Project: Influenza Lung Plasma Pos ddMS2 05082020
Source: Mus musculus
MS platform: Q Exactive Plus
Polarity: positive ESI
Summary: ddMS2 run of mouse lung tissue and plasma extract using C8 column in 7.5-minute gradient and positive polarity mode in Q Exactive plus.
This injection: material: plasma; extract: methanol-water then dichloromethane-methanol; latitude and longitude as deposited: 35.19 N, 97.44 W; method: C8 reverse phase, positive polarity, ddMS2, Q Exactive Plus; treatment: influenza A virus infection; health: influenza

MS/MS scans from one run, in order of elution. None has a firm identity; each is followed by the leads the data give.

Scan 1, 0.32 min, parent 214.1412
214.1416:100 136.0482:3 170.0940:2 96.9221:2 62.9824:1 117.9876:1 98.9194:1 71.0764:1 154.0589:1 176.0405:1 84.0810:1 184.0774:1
Ion formula C9H21NNaO3+; adduct and structure open. This ion alone may not settle the call.

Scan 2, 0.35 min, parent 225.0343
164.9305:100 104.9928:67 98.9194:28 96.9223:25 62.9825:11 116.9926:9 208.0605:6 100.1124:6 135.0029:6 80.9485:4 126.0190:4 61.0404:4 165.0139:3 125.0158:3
Mass differences fit C6H10O5 to 62.9825. No formula scored well. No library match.

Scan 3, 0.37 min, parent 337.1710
70.0658:100[C4H8N+] 156.9639:92 114.0917:89[C6H12NO+] 173.1401:81[C7H17N4O+] 337.1719:77[C12H25N4O7+ precursor] 217.1298:57[C8H17N4O3+] 114.1029:56[C5H12N3+] 80.9485:42 72.0815:37[C4H10N+] 60.0564:32 82.9455:31 216.8892:30 124.9374:27 219.0833:26
Ion formula probably C12H25N4O7+. Confidence 0.64.

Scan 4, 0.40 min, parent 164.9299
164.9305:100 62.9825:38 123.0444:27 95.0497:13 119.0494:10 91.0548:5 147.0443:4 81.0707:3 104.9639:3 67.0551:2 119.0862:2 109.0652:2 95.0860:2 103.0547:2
No formula scored well. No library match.

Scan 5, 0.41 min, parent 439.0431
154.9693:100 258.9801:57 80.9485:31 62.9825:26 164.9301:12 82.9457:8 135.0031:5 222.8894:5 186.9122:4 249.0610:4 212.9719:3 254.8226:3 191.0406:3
Likely inorganic or metal-containing ion. Confidence 0.80.

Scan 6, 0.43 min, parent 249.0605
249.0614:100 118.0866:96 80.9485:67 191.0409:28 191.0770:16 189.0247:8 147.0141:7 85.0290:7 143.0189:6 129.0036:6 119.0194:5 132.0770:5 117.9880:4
Low-mass fragments fit 85.0290 C4H5O2+. No formula scored well. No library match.

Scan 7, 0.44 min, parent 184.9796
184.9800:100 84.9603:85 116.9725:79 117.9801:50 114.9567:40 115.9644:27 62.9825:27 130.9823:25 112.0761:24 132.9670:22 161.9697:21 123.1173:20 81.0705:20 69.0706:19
Likely inorganic or metal-containing ion. A better scan would help confirm this. Confidence 0.78.

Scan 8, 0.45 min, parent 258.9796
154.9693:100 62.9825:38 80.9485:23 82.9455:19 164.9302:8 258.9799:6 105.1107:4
Likely inorganic or metal-containing ion. Confidence 0.80.

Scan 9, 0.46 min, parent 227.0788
227.0793:100[C11H12N2NaO2+ precursor] 210.0529:19[C11H9NNaO2+ (NH3 lost)] 96.0061:19[C2H3NNaO2+] 182.0576:10[C10H9NNaO+ (CH3NO lost)] 81.0705:7[C6H9+] 109.1016:6 69.0704:6[C5H9+] 95.0859:5[C7H11+] 57.0707:5[C4H9+] 93.0704:5[C7H9+] 114.0665:4 83.0859:4 55.0550:4[C4H7+] 71.0862:3
Likely Tryptophan, NC(Cc1c[nH]c2ccccc12)C(=O)O (C11H12N2O2, [M+Na]+). Confidence 0.79.
Possible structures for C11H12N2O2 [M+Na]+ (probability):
- Tryptophan, NC(Cc1c[nH]c2ccccc12)C(=O)O (0.79)
- Isotryptophan, NC(Cc1cc2ccccc2[nH]1)C(=O)O (0.04)
- not listed (0.17)

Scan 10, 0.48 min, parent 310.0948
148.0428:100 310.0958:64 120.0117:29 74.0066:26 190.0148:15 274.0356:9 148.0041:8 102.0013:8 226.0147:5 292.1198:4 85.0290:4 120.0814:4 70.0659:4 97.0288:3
Mass differences fit C6H10O5 to 148.0428. Candidate ion formulas, none certain: C11H20NO7S+ (73% of fragment height). The first would be C11H19NO7S as [M+H]+. Under C11H20NO7S+: main product ions: 148.0428 C5H10NO2S+, 120.0117 C3H6NO2S+, 102.0013 C3H4NOS+, 85.0290 C4H5O2+, 74.0066 C2H4NS+. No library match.

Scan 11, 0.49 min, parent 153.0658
153.0660:100[C7H9N2O2+ precursor] 83.0497:71[C5H7O+ (C2H2N2O lost)] 79.0549:26[C6H7+ (CH2N2O2 lost)] 93.0704:26 55.0551:18[C4H7+ (C3H2N2O2 lost)] 107.0859:16 97.0653:16[C6H9O+ (CN2O lost)] 67.0549:15[C5H7+ (C2H2N2O2 lost)] 69.0706:13[C5H9+ (C2N2O2 lost)] 92.0499:10[C6H6N+ (CH3NO2 lost)] 81.0705:9[C6H9+ (CN2O2 lost)] 111.0443:8[C6H7O2+ (CH2N2 lost)] 91.0548:8 95.0497:7[C6H7O+ (CH2N2O lost)]
Likely formula C7H8N2O2 ([M+H]+, ion C7H9N2O2+). Confidence 0.83.

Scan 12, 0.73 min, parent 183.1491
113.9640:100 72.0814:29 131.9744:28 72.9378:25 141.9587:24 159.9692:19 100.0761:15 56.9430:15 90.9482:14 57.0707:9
Likely inorganic or metal-containing ion. Confidence 0.80.

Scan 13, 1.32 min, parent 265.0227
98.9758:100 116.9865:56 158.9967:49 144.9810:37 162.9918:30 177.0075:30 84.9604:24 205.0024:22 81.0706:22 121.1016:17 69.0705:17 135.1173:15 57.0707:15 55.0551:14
Reads as calcium adduct ion (CaC7H13O8+). A better scan would help confirm this. Confidence 0.90.

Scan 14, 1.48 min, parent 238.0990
125.0156:100[C7H6Cl+ chlorobenzyl] 238.0993:87[C13H17ClNO+ precursor] 193.0419:49[C11H10ClO+ (C2H7N lost)] 220.0890:42[C13H15ClN+ (H2O lost)] 221.0368:34 179.0624:34[C11H12Cl+ (C2H5NO lost)] 207.0575:29[C12H12ClO+ (CH5N lost)] 163.0311:15[C10H8Cl+ (C3H9NO lost)] 186.0677:14 152.0263:10[C8H7ClN+ (C5H10O lost)] 67.0550:9[C5H7+] 168.0569:7 151.0311:6[C9H8Cl+ (C4H9NO lost)] 158.0725:5
Likely Ketamine, CNC1(c2ccccc2Cl)CCCCC1=O (C13H16ClNO, [M+H]+). Confidence 0.79.
Possible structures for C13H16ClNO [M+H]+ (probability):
- Ketamine, CNC1(c2ccccc2Cl)CCCCC1=O (0.79)
- 1-(2-chlorophenyl)-2-methyliminocyclohexan-1-ol, CN=C1CCCCC1(O)c1ccccc1Cl (0.09)
- not listed (0.12)

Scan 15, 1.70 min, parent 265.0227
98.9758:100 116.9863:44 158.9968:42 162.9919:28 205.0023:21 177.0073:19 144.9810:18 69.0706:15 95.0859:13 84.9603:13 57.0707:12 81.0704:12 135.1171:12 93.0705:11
Reads as calcium adduct ion (CaC7H13O8+). A better scan would help confirm this. Confidence 0.90.
